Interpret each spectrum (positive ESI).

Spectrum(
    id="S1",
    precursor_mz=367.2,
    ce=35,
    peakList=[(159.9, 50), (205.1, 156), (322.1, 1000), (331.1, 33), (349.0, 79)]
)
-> Ion formula probably C18H27N2O6+. The call may need more than this one scan. Elutes at 1457 s.

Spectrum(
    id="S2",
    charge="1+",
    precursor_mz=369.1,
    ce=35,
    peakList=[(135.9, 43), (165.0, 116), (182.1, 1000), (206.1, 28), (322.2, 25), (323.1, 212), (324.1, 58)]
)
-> Ion formula probably C16H21N2O8+. The call may need more than this one scan. Elutes at 1471 s.

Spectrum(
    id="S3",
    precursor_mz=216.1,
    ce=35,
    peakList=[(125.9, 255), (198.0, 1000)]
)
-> Ion formula probably C10H18NO4+. The call may need more than this one scan. Elutes at 1499 s.

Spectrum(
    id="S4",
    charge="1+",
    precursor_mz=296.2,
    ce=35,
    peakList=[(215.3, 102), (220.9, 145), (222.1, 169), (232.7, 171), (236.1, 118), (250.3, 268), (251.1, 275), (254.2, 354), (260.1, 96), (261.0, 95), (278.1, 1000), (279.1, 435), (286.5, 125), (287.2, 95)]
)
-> Ion formula probably C12H26NO7+. The call may need more than this one scan. Elutes at 1519 s.

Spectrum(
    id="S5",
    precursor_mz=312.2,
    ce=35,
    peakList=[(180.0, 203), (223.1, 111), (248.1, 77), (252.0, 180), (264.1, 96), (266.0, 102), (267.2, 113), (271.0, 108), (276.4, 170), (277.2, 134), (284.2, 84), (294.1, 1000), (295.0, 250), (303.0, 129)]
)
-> Ion formula probably C12H26NO8+. The call may need more than this one scan. Elutes at 1563 s.

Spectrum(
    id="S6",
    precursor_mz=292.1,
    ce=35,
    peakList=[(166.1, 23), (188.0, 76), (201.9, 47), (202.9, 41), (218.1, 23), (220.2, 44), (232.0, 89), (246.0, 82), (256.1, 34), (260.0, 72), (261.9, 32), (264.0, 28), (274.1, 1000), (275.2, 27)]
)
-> Ion formula probably C11H18NO8+. The call may need more than this one scan. Elutes at 1603 s.

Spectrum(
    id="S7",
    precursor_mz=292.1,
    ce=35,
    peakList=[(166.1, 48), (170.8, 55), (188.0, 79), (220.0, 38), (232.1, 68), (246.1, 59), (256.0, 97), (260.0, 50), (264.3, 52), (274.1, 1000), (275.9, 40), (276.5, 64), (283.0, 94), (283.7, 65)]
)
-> Ion formula probably C11H18NO8+. The call may need more than this one scan. Elutes at 1636 s.

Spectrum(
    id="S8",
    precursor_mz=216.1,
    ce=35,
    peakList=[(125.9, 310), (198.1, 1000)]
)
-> Ion formula probably C10H18NO4+. The call may need more than this one scan. Elutes at 1785 s.

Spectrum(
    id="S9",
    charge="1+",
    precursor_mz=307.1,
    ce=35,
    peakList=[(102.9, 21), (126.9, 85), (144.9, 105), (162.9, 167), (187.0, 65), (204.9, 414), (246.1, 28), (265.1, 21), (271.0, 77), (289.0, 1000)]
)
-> Ion formula probably C12H19O9+. The call may need more than this one scan. Elutes at 1833 s.

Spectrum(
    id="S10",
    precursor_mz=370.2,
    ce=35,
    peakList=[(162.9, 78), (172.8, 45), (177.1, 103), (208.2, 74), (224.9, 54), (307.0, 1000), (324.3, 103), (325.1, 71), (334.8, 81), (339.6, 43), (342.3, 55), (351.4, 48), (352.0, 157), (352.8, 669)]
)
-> Ion formula probably C14H28NO10+. The call may need more than this one scan. Elutes at 1834 s.

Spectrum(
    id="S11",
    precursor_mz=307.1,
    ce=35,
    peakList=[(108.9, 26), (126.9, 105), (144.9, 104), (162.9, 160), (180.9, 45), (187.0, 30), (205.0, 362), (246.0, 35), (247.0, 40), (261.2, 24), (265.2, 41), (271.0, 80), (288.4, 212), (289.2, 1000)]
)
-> Ion formula probably C12H19O9+. The call may need more than this one scan. Elutes at 1859 s.

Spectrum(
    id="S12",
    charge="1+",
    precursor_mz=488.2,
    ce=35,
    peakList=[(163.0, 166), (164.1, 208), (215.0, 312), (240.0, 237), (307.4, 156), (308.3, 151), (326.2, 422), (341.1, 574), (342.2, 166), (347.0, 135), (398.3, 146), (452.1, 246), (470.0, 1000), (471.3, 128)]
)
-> Ion formula probably C21H30NO12+. The call may need more than this one scan. Elutes at 1943 s.

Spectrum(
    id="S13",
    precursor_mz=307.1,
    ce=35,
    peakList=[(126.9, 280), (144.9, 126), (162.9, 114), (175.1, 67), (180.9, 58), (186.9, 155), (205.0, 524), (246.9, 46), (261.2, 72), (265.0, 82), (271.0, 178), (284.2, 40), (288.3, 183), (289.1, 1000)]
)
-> Ion formula probably C12H19O9+. The call may need more than this one scan. Elutes at 1947 s.

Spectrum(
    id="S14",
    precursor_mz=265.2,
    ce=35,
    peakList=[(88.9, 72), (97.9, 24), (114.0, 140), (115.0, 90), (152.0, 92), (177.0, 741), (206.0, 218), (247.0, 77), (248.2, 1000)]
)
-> Ion formula probably C14H21N2O3+. The call may need more than this one scan. Elutes at 1966 s.

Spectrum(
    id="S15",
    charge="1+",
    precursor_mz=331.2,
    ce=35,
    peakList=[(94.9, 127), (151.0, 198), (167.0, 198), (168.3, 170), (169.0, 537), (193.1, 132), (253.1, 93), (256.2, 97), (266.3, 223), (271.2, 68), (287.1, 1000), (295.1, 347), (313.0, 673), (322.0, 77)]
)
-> Ion formula probably C16H27O7+. The call may need more than this one scan. Elutes at 1996 s.

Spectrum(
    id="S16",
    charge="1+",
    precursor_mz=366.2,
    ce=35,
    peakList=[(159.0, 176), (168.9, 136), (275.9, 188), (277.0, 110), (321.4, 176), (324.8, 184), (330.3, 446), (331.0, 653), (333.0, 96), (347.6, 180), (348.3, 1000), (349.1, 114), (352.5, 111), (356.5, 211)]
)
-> Ion formula probably C17H28N5O4+. The call may need more than this one scan. Elutes at 1996 s.

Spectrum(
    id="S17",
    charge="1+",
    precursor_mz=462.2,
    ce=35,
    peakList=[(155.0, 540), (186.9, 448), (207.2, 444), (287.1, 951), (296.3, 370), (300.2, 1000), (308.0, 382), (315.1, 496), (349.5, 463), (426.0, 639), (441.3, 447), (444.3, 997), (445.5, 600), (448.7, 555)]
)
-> Ion formula probably C21H36NO10+. The call may need more than this one scan. Elutes at 2011 s.

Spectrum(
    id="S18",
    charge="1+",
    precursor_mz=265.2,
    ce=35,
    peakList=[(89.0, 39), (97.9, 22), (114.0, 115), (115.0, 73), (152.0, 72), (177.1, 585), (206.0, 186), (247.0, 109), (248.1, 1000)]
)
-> Ion formula probably C14H21N2O3+. The call may need more than this one scan. Elutes at 2059 s.

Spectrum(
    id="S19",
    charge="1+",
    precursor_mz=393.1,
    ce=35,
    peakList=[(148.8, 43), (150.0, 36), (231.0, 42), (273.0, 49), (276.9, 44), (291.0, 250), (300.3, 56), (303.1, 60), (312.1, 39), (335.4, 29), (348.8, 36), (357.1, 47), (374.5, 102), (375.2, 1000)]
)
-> Ion formula probably C15H21O12+. The call may need more than this one scan. Elutes at 2125 s.

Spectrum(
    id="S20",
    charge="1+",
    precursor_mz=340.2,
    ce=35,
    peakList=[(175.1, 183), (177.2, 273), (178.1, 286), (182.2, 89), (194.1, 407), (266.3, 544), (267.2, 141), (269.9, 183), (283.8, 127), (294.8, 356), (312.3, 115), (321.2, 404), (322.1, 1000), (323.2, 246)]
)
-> Ion formula probably C14H30NO8+. The call may need more than this one scan. Elutes at 2194 s.

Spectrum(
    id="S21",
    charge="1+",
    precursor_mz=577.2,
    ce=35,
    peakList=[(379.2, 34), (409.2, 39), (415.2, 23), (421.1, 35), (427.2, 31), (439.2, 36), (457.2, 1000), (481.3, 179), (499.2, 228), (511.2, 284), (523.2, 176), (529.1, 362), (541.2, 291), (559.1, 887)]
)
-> Ion formula probably C27H29O14+. The call may need more than this one scan. Elutes at 2226 s.

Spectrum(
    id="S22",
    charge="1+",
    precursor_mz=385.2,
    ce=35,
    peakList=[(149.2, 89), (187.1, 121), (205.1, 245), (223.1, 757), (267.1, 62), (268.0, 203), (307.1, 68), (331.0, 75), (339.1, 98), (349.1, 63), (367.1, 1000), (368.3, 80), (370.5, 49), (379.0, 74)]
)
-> Ion formula probably C19H29O8+. The call may need more than this one scan. Elutes at 2280 s.

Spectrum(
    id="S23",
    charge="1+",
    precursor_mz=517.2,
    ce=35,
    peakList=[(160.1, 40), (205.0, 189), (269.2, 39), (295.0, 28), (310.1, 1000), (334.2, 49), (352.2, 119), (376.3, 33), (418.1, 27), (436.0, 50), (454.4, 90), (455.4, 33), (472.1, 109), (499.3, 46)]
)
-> Ion formula probably C26H33N2O9+. The call may need more than this one scan. Elutes at 2286 s.

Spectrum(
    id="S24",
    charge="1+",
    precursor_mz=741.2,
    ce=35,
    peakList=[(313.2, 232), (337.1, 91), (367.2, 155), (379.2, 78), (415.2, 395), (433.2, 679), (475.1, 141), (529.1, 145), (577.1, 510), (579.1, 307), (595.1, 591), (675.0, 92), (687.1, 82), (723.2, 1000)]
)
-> Ion formula probably C33H41O19+. The call may need more than this one scan. Elutes at 2333 s.

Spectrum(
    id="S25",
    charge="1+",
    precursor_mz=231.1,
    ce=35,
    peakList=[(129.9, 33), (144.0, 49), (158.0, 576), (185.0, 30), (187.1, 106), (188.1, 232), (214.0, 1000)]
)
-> Ion formula probably C13H15N2O2+. The call may need more than this one scan. Elutes at 2337 s.

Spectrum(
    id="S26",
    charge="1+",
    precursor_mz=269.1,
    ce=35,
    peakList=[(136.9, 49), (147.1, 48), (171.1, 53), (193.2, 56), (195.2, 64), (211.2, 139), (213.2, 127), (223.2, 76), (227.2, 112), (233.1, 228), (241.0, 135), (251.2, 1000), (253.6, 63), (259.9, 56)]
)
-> Ion formula probably C14H21O5+. The call may need more than this one scan. Elutes at 2382 s.

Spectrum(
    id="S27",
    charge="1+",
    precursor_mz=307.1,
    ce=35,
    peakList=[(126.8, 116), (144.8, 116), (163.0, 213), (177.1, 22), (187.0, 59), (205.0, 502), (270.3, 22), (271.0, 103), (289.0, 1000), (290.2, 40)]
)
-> Ion formula probably C12H19O9+. The call may need more than this one scan. Elutes at 2421 s.

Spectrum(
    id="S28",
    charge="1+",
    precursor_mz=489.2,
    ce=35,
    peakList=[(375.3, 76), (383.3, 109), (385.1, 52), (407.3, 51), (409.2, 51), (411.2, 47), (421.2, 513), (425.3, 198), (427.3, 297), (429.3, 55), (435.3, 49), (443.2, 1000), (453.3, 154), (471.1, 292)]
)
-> Ion formula probably C26H33O9+. The call may need more than this one scan. Elutes at 2425 s.

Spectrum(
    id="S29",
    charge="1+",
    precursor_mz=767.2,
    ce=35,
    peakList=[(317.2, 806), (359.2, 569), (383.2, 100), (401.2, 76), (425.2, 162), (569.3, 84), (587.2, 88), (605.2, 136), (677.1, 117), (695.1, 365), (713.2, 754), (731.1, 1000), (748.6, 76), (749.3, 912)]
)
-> Ion formula probably C34H39O20+. The call may need more than this one scan. Elutes at 2429 s.

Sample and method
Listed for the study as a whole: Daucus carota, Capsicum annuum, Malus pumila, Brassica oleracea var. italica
Acquired on: LTQ-FT (Thermo Fisher Scientific)
This injection: isolate: KDRI2022_SE62_KP011; tissue: peeled fruit; organism: Citrus sinensis
Title: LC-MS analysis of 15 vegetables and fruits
